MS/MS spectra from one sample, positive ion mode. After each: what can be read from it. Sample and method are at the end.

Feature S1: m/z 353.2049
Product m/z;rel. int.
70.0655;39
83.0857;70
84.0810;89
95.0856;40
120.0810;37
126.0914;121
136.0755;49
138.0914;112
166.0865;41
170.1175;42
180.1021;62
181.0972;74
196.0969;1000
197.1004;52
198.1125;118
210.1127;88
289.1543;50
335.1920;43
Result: Likely formula C18H28N2O5 ([M+H]+, ion C18H29N2O5+). Eluted at 160 s.
Peak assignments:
- m/z 83.0857 C6H11+
- m/z 84.0810 C5H10N+
- m/z 126.0914 C7H12NO+
- m/z 136.0755 C8H10NO+
- m/z 138.0914 C8H12NO+
- m/z 166.0865 C9H12NO2+
- m/z 170.1175 C9H16NO2+
- m/z 180.1021 C10H14NO2+
- m/z 181.0972 C9H13N2O2+
- m/z 196.0969 C10H14NO3+
- m/z 198.1125 C10H16NO3+
- m/z 210.1127 C11H16NO3+
- m/z 289.1543 C16H21N2O3+ (C2H8O2 lost)

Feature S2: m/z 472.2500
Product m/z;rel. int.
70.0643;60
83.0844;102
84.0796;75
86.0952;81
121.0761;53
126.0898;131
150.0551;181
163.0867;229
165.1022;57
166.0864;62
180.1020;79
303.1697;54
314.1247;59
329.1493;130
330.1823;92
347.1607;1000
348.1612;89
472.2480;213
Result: Low-mass fragments fit 86.0952 C5H12N+, 84.0796 C5H10N+, 83.0844 C6H11+, 70.0643 C4H8N+. No formula scored well. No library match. Eluted at 159 s.

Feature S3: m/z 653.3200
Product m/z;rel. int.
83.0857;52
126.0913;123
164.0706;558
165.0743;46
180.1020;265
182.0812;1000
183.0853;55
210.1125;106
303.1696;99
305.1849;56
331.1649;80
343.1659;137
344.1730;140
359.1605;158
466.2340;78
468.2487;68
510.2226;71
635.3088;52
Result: Low-mass fragments fit 83.0857 C6H11+. Formula candidates: C39H45N2O7+ (97% of fragment height). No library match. Eluted at 172 s.

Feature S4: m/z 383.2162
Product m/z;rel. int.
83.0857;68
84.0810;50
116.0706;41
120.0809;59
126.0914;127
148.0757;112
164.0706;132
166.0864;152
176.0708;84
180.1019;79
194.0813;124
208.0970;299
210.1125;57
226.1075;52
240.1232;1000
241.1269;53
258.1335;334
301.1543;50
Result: Ion formula probably C19H31N2O6+. Eluted at 161 s.
Peak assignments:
- m/z 83.0857 C6H11+
- m/z 84.0810 C5H10N+
- m/z 116.0706 C5H10NO2+
- m/z 120.0809 C8H10N+
- m/z 126.0914 C7H12NO+
- m/z 148.0757 C9H10NO+
- m/z 164.0706 C9H10NO2+
- m/z 166.0864 C9H12NO2+
- m/z 176.0708 C10H10NO2+
- m/z 180.1019 C10H14NO2+
- m/z 194.0813 C10H12NO3+
- m/z 208.0970 C11H14NO3+
- m/z 210.1125 C11H16NO3+
- m/z 226.1075 C11H16NO4+
- m/z 240.1232 C12H18NO4+
- m/z 258.1335 C12H20NO5+
- m/z 301.1543 C17H21N2O3+ (C2H10O3 lost)

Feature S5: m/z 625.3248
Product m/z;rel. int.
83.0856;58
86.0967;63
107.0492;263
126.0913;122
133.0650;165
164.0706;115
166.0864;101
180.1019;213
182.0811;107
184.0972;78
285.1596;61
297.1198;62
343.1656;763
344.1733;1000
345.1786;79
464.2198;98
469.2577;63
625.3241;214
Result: Likely formula C33H44N4O8 ([M+H]+, ion C33H45N4O8+). Class: Tetrapyrroles and derivatives. Eluted at 166 s.
Peak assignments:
- m/z 83.0856 C6H11+
- m/z 86.0967 C5H12N+
- m/z 107.0492 C7H7O+
- m/z 126.0913 C7H12NO+
- m/z 133.0650 C9H9O+
- m/z 164.0706 C9H10NO2+
- m/z 166.0864 C9H12NO2+
- m/z 180.1019 C10H14NO2+
- m/z 182.0811 C9H12NO3+
- m/z 184.0972 C9H14NO3+
- m/z 285.1596 C17H21N2O2+
- m/z 297.1198 C12H17N4O5+
- m/z 343.1656 C19H23N2O4+
- m/z 625.3241 C33H45N4O8+ (precursor)

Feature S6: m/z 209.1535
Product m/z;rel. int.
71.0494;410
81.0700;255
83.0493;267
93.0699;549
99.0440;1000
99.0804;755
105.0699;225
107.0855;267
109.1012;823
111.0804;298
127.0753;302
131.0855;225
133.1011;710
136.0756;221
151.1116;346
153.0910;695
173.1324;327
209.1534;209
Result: Likely formula C13H20O2 ([M+H]+, ion C13H21O2+). Eluted at 178 s.
Peak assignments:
- m/z 71.0494 C4H7O+
- m/z 81.0700 C6H9+
- m/z 83.0493 C5H7O+
- m/z 93.0699 C7H9+
- m/z 99.0440 C5H7O2+
- m/z 99.0804 C6H11O+
- m/z 105.0699 C8H9+
- m/z 107.0855 C8H11+
- m/z 109.1012 C8H13+
- m/z 111.0804 C7H11O+ (C6H10O lost)
- m/z 127.0753 C7H11O2+ (C6H10 lost)
- m/z 131.0855 C10H11+ (C3H10O2 lost)
- m/z 151.1116 C10H15O+ (C3H6O lost)
- m/z 153.0910 C9H13O2+ (C4H8 lost)
- m/z 173.1324 C13H17+ (2 H2O lost)
- m/z 209.1534 C13H21O2+ (precursor)

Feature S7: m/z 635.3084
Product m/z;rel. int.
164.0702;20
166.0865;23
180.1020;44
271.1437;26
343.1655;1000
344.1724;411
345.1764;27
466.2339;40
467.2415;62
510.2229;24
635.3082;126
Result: Ion formula probably C34H43N4O8+. Eluted at 177 s.
Peak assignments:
- m/z 180.1020 C10H14NO2+
- m/z 343.1655 C19H23N2O4+
- m/z 344.1724 C16H26NO7+
- m/z 635.3082 C34H43N4O8+ (precursor)

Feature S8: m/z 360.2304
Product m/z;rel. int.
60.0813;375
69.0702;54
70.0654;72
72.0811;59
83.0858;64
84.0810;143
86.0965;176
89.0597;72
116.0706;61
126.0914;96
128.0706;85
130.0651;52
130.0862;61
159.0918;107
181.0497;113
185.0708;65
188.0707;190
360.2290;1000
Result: Ion formula probably C20H30N3O3+. This scan alone may not settle the call. Eluted at 154 s.
Peak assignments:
- m/z 60.0813 C3H10N+
- m/z 69.0702 C5H9+
- m/z 70.0654 C4H8N+
- m/z 72.0811 C4H10N+
- m/z 83.0858 C6H11+
- m/z 84.0810 C5H10N+
- m/z 86.0965 C5H12N+
- m/z 116.0706 C5H10NO2+
- m/z 126.0914 C7H12NO+
- m/z 128.0706 C6H10NO2+
- m/z 130.0651 C9H8N+
- m/z 130.0862 C6H12NO2+
- m/z 159.0918 C10H11N2+
- m/z 181.0497 C7H7N3O3+•
- m/z 185.0708 C11H9N2O+
- m/z 188.0707 C11H10NO2+
- m/z 360.2290 C20H30N3O3+ (precursor)

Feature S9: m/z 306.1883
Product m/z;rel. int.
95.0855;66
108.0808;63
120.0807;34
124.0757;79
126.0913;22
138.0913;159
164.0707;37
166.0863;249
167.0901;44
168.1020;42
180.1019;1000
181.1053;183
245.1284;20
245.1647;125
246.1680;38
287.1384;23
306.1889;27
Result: Ion formula probably C17H25N2O3+. What was isolated is the M+1 isotope of that ion. Eluted at 169 s.

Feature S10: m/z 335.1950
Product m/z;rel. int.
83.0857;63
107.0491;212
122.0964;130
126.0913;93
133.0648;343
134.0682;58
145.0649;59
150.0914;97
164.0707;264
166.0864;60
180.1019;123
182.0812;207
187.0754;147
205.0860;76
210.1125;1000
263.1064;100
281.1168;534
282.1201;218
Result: Low-mass fragments fit 122.0964 C8H12N+, 83.0857 C6H11+. No formula scored well. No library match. Eluted at 165 s.

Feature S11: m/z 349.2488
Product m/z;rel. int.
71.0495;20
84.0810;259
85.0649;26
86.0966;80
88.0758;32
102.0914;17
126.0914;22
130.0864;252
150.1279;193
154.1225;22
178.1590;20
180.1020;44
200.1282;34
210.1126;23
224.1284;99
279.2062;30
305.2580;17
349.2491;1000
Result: Formula candidates: C20H33N2O3+ (100% of fragment height). Top candidate: [M+H]+ of C20H32N2O3. Assuming C20H33N2O3+: fragment formulas: 305.2580 C19H33N2O+, 279.2062 C16H27N2O2+, 224.1284 C12H18NO3+, 210.1126 C11H16NO3+, 200.1282 C10H18NO3+, 180.1020 C10H14NO2+, 178.1590 C12H20N+, 154.1225 C9H16NO+, 150.1279 C10H16N+, 130.0864 C6H12NO2+, 126.0914 C7H12NO+, 102.0914 C5H12NO+, 88.0758 C4H10NO+, 86.0966 C5H12N+, 85.0649 C5H9O+, 84.0810 C5H10N+, 71.0495 C4H7O+. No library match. Eluted at 165 s.

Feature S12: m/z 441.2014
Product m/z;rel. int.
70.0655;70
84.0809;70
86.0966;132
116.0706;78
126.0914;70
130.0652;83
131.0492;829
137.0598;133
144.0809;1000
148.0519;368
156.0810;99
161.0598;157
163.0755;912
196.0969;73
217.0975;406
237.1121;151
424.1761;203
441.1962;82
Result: Ion formula probably C24H29N2O6+. Eluted at 153 s.
Peak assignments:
- m/z 70.0655 C4H8N+
- m/z 84.0809 C5H10N+
- m/z 86.0966 C5H12N+
- m/z 116.0706 C5H10NO2+
- m/z 126.0914 C7H12NO+
- m/z 130.0652 C9H8N+
- m/z 131.0492 C9H7O+
- m/z 137.0598 C8H9O2+
- m/z 144.0809 C10H10N+
- m/z 148.0519 C9H8O2+•
- m/z 156.0810 C11H10N+
- m/z 161.0598 C10H9O2+
- m/z 163.0755 C10H11O2+
- m/z 196.0969 C10H14NO3+
- m/z 217.0975 C12H13N2O2+
- m/z 237.1121 C13H17O4+
- m/z 424.1761 C24H26NO6+ (NH3 lost)

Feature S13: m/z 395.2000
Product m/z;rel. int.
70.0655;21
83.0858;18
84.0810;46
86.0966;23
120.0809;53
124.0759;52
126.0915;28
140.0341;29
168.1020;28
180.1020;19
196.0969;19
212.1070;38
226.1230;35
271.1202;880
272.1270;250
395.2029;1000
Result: Low-mass fragments fit 120.0809 C8H10N+, 84.0810 C5H10N+. No formula scored well. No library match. Eluted at 161 s.

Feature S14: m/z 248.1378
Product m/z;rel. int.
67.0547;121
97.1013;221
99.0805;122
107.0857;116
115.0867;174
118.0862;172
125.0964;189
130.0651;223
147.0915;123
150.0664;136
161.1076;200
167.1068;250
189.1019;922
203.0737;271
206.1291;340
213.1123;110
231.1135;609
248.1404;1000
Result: Formula candidates: C13H18N3O2+ (87% of fragment height). Top candidate: [M+H]+ of C13H17N3O2. Assuming C13H18N3O2+: peaks explained: 231.1135 C13H15N2O2+, 206.1291 C11H16N3O+, 189.1019 C11H13N2O+, 167.1068 C10H15O2+, 161.1076 C10H13N2+, 150.0664 C7H8N3O+, 147.0915 C9H11N2+, 130.0651 C9H8N+, 125.0964 C8H13O+, 118.0862 C5H12NO2+, 115.0867 C5H11N2O+, 107.0857 C8H11+, 99.0805 C6H11O+, 97.1013 C7H13+, 67.0547 C5H7+. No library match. Eluted at 159 s.

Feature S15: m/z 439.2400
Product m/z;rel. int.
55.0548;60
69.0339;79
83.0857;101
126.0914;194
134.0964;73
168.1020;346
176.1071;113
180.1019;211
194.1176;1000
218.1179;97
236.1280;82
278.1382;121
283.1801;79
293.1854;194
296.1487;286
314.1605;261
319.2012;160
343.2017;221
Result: Low-mass fragments fit 134.0964 C9H12N+, 83.0857 C6H11+, 55.0548 C4H7+. Formula candidates: C22H35N2O7+ (96% of fragment height). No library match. Eluted at 177 s.

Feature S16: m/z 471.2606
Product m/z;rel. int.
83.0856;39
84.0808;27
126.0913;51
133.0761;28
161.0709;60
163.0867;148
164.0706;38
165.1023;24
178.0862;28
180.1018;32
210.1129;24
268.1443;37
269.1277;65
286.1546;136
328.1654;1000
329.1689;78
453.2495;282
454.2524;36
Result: Losses from the precursor: H2O to 453.2495. Formula candidates: C25H35N4O5+ (91% of fragment height); C23H40N2O6P+ (96% of fragment height). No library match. Eluted at 169 s.

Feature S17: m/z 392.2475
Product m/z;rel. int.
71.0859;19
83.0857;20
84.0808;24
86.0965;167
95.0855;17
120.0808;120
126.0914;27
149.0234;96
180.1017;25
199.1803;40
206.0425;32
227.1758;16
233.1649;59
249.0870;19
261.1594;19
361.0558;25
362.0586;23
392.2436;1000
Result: Low-mass fragments fit 120.0808 C8H10N+, 95.0855 C7H11+, 86.0965 C5H12N+, 84.0808 C5H10N+, 83.0857 C6H11+, 71.0859 C5H11+. No formula scored well. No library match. Eluted at 178 s.

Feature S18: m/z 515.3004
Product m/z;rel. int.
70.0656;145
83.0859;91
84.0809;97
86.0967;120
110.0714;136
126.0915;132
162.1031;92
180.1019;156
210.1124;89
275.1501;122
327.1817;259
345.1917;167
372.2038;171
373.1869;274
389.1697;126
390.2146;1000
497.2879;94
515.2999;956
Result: Low-mass fragments fit 86.0967 C5H12N+, 84.0809 C5H10N+, 83.0859 C6H11+, 70.0656 C4H8N+. No formula scored well. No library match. Eluted at 164 s.

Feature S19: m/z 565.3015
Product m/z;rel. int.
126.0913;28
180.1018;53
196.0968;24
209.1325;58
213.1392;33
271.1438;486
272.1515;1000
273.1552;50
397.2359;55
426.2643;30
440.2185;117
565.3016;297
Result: Ion formula probably C31H41N4O6+. Eluted at 179 s.
Peak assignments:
- m/z 180.1018 C10H14NO2+
- m/z 209.1325 C16H17+
- m/z 271.1438 C16H19N2O2+
- m/z 272.1515 C16H20N2O2+•
- m/z 440.2185 C24H30N3O5+
- m/z 565.3016 C31H41N4O6+ (precursor)

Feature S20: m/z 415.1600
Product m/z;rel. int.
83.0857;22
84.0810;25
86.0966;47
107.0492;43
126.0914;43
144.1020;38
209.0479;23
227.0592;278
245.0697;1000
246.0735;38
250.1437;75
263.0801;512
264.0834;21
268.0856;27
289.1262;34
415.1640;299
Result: Formula candidates: C20H23N4O6+ (100% of fragment height). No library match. Eluted at 166 s.

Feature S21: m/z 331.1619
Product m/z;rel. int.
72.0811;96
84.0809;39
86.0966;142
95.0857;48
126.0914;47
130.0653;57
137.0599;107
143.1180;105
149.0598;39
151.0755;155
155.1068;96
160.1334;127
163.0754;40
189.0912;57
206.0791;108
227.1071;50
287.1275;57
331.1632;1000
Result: Low-mass fragments fit 130.0653 C9H8N+, 95.0857 C7H11+, 86.0966 C5H12N+, 84.0809 C5H10N+, 72.0811 C4H10N+. No formula scored well. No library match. Eluted at 166 s.

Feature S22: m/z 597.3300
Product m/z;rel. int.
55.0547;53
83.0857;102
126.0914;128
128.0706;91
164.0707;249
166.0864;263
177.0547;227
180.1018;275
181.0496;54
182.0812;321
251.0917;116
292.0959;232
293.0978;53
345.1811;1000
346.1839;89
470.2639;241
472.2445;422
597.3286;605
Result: Low-mass fragments fit 83.0857 C6H11+, 55.0547 C4H7+. No formula scored well. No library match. Eluted at 171 s.

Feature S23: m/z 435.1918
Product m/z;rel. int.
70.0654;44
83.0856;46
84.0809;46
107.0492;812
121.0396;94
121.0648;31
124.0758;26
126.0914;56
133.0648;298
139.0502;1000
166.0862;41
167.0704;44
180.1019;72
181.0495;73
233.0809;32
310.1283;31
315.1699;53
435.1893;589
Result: Formula candidates: C25H27N2O5+ (97% of fragment height). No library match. Eluted at 176 s.

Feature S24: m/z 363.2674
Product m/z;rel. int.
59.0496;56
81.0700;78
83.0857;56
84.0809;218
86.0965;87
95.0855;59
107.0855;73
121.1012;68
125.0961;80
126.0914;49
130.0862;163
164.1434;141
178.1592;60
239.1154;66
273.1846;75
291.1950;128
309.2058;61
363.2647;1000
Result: Low-mass fragments fit 107.0855 C8H11+, 95.0855 C7H11+, 86.0965 C5H12N+, 84.0809 C5H10N+, 83.0857 C6H11+, 81.0700 C6H9+, 59.0496 C3H7O+. No formula scored well. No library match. Eluted at 178 s.

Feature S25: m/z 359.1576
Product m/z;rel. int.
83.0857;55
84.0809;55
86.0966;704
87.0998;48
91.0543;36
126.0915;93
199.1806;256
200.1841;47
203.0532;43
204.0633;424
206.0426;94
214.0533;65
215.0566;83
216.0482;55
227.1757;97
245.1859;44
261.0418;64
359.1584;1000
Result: Ion formula probably C17H24N2NaO5+. Eluted at 158 s.
Peak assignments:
- m/z 83.0857 C6H11+
- m/z 84.0809 C5H10N+
- m/z 86.0966 C5H12N+
- m/z 91.0543 C7H7+
- m/z 126.0915 C7H12NO+
- m/z 204.0633 C9H11NNaO3+
- m/z 206.0426 C8H9NNaO4+
- m/z 215.0566 C10H10NNaO3+•
- m/z 359.1584 C17H24N2NaO5+ (precursor)

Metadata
Organism or sample type: Homo sapiens
Acquired on: Q Exactive
Preparation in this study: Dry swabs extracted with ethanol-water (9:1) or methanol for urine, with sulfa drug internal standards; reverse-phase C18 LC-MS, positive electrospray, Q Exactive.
Method: C18 positive ESI, Q Exactive
Material: feces
Clinical group: healthy
Extract: ethanol-water (9:1)
Data set: Amerindians UrbanizationGradient
Keywords: feces, urine, skin, urban
